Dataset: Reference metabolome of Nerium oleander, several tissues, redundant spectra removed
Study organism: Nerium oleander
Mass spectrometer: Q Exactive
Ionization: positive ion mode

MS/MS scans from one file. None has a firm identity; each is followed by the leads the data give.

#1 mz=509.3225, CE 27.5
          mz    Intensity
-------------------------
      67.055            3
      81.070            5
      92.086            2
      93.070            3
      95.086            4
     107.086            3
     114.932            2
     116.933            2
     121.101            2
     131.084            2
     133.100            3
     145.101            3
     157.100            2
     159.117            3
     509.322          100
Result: Tentative composition C30H46NaO5+. Estimated probability 0.79.
Peaks: 509.322: precursor; 159.117: C12H15+; 145.101: C11H13+; 133.100: C10H13+; 131.084: C10H11+; 121.101: C9H13+; 107.086: C8H11+; 95.086: C7H11+; 93.070: C7H9+; 81.070: C6H9+; 67.055: C5H7+

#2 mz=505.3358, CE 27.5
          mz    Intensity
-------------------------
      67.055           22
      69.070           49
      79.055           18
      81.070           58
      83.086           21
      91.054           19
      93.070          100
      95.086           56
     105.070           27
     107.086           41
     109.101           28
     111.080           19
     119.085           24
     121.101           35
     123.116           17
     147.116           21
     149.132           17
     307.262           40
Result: Tentative formulas, best first: C26H49O9+, score 0.76. If right, neutral C26H48O9, [M+H]+. Assuming C26H49O9+: peaks explained: 149.132 C11H17+, 147.116 C11H15+, 123.116 C9H15+, 121.101 C9H13+, 119.085 C9H11+, 111.080 C7H11O+, 109.101 C8H13+, 107.086 C8H11+, 105.070 C8H9+, 95.086 C7H11+, 93.070 C7H9+, 91.054 C7H7+, 83.086 C6H11+, 81.070 C6H9+, 79.055 C6H7+, 69.070 C5H9+, 67.055 C5H7+. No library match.

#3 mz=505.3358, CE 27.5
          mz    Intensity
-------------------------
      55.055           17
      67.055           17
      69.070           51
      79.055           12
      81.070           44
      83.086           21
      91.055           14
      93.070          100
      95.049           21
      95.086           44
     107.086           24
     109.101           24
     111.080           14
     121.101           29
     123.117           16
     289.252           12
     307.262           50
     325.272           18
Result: Mass differences fit C6H12O6 to 325.272. Low-mass fragments fit 123.117 C9H15+, 121.101 C9H13+, 111.080 C7H11O+, 109.101 C8H13+, 107.086 C8H11+, 95.086 C7H11+, 95.049 C6H7O+, 93.070 C7H9+, 91.055 C7H7+, 83.086 C6H11+, 81.070 C6H9+, 79.055 C6H7+. No formula scored well. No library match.
